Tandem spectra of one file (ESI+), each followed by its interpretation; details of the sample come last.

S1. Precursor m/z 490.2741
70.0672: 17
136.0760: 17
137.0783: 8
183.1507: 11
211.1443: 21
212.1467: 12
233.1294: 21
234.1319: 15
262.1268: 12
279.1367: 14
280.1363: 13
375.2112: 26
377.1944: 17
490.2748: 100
Ion formula C25H37N4O6+; adduct and structure open. Class: Polypeptides. The selected precursor is its M+1 isotope peak. Confidence 0.98. Retention time: 10.7 min.

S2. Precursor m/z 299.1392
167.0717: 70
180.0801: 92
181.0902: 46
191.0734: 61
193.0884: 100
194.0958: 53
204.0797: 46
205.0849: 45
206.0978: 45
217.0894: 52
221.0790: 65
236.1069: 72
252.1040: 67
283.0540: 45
Candidate ion formulas, none certain: C17H19N2O3+ (score 0.75, explains 69%). Top candidate: [M+H]+ of C17H18N2O3. Under C17H19N2O3+: main product ions: 252.1040 C16H14NO2+, 236.1069 C16H14NO+, 206.0978 C15H12N+, 194.0958 C14H12N+, 180.0801 C13H10N+, 167.0717 C9H11O3+. Retention time: 10.7 min.

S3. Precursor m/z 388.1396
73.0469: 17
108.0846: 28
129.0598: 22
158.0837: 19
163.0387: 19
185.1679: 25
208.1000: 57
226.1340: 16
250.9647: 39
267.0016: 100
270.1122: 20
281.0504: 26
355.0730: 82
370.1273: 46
Unknown. Retention time: 10.7 min.

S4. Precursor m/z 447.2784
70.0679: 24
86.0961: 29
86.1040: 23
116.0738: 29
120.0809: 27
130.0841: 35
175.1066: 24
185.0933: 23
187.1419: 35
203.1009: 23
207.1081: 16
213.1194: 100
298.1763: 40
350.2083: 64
Small ions: 120.0809 C8H10N+, 86.0961 C5H12N+. Possible markers: 120.0809 (phenylalanine immonium), 86.0961 (leucine or isoleucine immonium). Retention time: 10.7 min.

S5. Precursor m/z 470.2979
70.0680: 30
86.0965: 21 <C5H12N+>
116.0714: 24 <C5H10NO2+>
173.0938: 16 <C7H13N2O3+>
174.0931: 8
187.1091: 100 <C8H15N2O3+>
211.1532: 9
277.1028: 7
293.1339: 9
361.0895: 8
378.1243: 16
378.1518: 8
408.1462: 8
452.1876: 18
Tentative composition C22H40N5O6+. Confidence 0.57. Retention time: 10.7 min.
Candidates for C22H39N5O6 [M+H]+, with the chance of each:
  CCC(C)C(NC(=O)CNC(=O)C(N)CC(C)C)C(=O)N1CCCC1C(=O)NC(C)C(=O)O (in silico): 0.11
  other: 0.89

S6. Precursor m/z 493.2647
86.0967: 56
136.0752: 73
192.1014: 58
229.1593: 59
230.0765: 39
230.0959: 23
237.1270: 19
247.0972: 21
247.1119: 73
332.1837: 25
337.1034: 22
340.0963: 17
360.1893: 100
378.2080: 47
Small ions: 86.0967 C5H12N+. Possible markers: 86.0967 (leucine or isoleucine immonium). Retention time: 10.7 min.

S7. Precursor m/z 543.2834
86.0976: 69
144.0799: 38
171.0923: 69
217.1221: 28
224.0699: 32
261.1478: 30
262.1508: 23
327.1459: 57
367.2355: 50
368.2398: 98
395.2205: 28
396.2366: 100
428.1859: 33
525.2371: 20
Tentative composition C24H40N5O9+. The selected precursor is its M+1 isotope peak. Confidence 0.81. Retention time: 10.7 min.

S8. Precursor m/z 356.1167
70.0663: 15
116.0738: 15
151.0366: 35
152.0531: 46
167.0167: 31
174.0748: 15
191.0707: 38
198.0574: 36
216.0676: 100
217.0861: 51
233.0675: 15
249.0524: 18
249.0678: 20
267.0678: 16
Small ions: 70.0663 C4H8N+. Possible markers: 70.0663 (proline immonium). Retention time: 10.7 min.

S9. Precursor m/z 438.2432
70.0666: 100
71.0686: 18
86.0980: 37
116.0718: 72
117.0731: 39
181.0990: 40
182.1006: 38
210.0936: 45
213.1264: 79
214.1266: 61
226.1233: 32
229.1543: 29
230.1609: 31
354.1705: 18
Ion formula C21H33N4O6+; adduct and structure open. The selected precursor is its M+1 isotope peak. Retention time: 10.8 min.

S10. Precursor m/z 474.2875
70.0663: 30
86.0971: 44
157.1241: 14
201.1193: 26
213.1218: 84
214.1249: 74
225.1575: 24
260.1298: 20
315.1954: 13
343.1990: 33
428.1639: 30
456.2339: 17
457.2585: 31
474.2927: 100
Small ions: 86.0971 C5H12N+, 70.0663 C4H8N+. Possible markers: 86.0971 (leucine or isoleucine immonium), 70.0663 (proline immonium). Retention time: 10.8 min.

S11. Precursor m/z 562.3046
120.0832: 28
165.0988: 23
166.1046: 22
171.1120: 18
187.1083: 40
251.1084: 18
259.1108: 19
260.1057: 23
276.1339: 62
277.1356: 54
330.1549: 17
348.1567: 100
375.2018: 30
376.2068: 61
C27H41N6O7+; most likely C27H40N6O7 as [M+H]+. No structure assigned. The selected precursor is its M+1 isotope peak. Confidence 0.85. Retention time: 10.8 min.

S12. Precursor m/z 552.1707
97.0290: 10 <C5H5O2+>
117.0344: 6 <C8H5O+>
145.0293: 24 <C9H5O2+>
149.0597: 8 <C9H9O2+>
162.0524: 8
177.0420: 14 <C9H7NO3+•>
177.0561: 100 <C10H9O3+>
180.0659: 5 <C9H10NO3+>
210.0766: 5 <C10H12NO4+>
226.0720: 48 <C10H12NO5+>
245.1111: 10
252.1187: 7
309.0952: 82
323.1533: 26 <C20H21NO3+•>
Tentative composition C25H30NO13+. Confidence 0.57. Retention time: 10.8 min.

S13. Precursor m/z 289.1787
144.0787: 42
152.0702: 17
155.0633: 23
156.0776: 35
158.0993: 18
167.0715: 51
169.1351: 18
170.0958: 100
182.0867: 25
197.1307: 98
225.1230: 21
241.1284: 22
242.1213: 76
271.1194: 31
Small ions: 169.1351 C9H17N2O+. Retention time: 10.8 min.

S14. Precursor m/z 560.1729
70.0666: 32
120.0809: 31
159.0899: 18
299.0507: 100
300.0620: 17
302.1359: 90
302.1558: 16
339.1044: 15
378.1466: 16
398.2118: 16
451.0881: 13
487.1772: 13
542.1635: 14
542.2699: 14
Precursor loses H2O to 542.1635. Small ions: 120.0809 C8H10N+. Possible markers: 120.0809 (phenylalanine immonium). Retention time: 10.8 min.

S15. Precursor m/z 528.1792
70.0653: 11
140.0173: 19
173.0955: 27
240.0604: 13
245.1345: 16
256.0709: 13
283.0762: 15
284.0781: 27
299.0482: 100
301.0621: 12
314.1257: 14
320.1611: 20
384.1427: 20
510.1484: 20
Candidate ion formulas, none certain: C26H30N3O7S+ (score 0.11, explains 96%). Small ions: 70.0653 C4H8N+. Retention time: 10.9 min.

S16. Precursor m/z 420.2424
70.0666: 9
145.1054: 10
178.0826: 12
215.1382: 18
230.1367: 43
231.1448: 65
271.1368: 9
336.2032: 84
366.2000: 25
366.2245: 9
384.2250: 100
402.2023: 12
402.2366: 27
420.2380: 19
C19H35N2O8+; most likely C19H34N2O8 as [M+H]+. No structure assigned. Class: Carboxylic acids and derivatives. The selected precursor is its M+1 isotope peak. Confidence 0.72. Retention time: 10.9 min.

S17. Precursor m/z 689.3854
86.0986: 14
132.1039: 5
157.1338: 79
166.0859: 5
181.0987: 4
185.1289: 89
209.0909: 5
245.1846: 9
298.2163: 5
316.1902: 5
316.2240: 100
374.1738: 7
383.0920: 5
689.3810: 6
Candidate ion formulas, none certain: C33H57N2O13+ (score 0.15, explains 86%). Retention time: 10.9 min.

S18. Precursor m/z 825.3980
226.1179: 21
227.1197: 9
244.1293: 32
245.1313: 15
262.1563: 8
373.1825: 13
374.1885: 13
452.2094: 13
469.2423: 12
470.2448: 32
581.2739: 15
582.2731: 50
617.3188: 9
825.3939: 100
Unassigned. Retention time: 10.9 min.

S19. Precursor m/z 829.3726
226.1183: 48
227.1032: 6
244.1284: 17
245.1147: 39
373.1840: 7
453.1990: 11
457.2058: 6
470.2249: 72
474.2326: 10
585.2388: 9
585.2708: 37
617.2990: 5
811.3658: 5 <C41H52N6NaO10+ loss of H2O>
829.3716: 100 <C41H54N6NaO11+ (precursor)>
Tentative composition C41H54N6NaO11+. Confidence 0.57. Retention time: 10.9 min.

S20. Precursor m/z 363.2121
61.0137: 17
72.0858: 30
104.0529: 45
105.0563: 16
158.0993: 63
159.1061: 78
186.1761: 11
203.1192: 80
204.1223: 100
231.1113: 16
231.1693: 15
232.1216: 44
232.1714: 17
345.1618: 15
Tentative composition C16H32N3O4S+. The selected precursor is its M+1 isotope peak. Retention time: 11.0 min.

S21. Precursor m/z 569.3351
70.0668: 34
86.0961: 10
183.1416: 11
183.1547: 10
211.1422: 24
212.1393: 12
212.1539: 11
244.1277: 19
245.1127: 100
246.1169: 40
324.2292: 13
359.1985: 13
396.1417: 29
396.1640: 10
C27H46N5O8+; most likely C27H45N5O8 as [M+H]+. No structure assigned. The selected precursor is its M+1 isotope peak. Confidence 0.77. Retention time: 11.0 min.

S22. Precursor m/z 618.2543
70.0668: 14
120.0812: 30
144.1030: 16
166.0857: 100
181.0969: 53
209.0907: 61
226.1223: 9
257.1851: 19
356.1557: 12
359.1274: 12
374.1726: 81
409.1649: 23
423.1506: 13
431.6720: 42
Small ions: 144.1030 C7H14NO2+, 120.0812 C8H10N+. Possible markers: 120.0812 (phenylalanine immonium). Retention time: 11.0 min.

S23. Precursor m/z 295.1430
70.0673: 12
91.0560: 7
115.0569: 9
136.0802: 11
137.0474: 14 <C7H7NO2+•>
156.0814: 6 <C11H10N+ loss of C7H9NO2>
157.0872: 45
168.0620: 5
183.0926: 100 <C12H11N2+ loss of C6H8O2>
184.0994: 40 <C12H12N2+•>
207.0330: 4
263.1396: 4
277.1338: 5 <C18H17N2O+ loss of H2O>
295.1404: 26
Tentative composition C18H19N2O2+. Confidence 0.57. Retention time: 11.0 min.
Candidates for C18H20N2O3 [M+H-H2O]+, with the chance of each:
  CCCC1(CC(=O)O)OCCc2c1[nH]c1c(C)ccc(C#N)c21: 0.30
  other: 0.70

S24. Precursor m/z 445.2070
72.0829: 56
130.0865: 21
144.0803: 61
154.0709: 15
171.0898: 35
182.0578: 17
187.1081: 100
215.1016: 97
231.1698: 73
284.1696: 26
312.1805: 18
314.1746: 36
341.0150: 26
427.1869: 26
Unknown. Retention time: 11.0 min.

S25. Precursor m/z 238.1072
77.0411: 12
79.0569: 2
91.0559: 6
93.0717: 5
103.0557: 33
120.0818: 100 <C8H10N+ loss of C4H6O4>
166.0869: 4
192.1019: 9 <C11H14NO2+ loss of CH2O2>
C12H16NO4+; most likely C12H15NO4 as [M+H]+. No structure assigned. A better scan would help confirm this. Confidence 0.92. Retention time: 11.0 min.
Candidates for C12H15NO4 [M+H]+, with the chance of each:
  N-lactoyl-phenylalanine, CC(O)C(=O)NC(Cc1ccccc1)C(=O)O: 0.06
  2-[(2S)-2-amino-3-phenylpropanoyl]oxypropanoic acid, CC(OC(=O)C(N)Cc1ccccc1)C(=O)O: 0.04
  other: 0.90

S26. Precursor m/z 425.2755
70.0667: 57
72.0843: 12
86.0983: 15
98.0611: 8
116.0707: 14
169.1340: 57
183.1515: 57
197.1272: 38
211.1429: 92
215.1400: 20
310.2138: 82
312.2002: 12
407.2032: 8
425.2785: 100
Small ions: 116.0707 C5H10NO2+, 98.0611 C5H8NO+. Retention time: 11.0 min.

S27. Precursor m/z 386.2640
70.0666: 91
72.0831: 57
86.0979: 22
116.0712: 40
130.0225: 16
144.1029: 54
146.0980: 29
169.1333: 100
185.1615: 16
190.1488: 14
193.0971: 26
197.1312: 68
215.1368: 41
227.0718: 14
Small ions: 146.0980 C10H12N+, 144.1029 C7H14NO2+, 116.0712 C5H10NO2+. Retention time: 11.1 min.

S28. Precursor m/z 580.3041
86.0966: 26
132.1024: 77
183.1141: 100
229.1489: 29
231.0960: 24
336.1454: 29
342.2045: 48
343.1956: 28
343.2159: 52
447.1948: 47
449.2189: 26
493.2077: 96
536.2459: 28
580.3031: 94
Small ions: 86.0966 C5H12N+. Possible markers: 86.0966 (leucine or isoleucine immonium). Retention time: 11.1 min.

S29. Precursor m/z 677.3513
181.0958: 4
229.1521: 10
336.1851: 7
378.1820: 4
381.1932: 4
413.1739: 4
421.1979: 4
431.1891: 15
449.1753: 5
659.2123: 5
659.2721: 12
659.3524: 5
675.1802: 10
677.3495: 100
Not annotated. Retention time: 11.1 min.

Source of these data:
Source given for the study: vinegar
MS platform: Agilent 5977B,  TripleTOF5600
Sample: material: commercial vinegar
Study: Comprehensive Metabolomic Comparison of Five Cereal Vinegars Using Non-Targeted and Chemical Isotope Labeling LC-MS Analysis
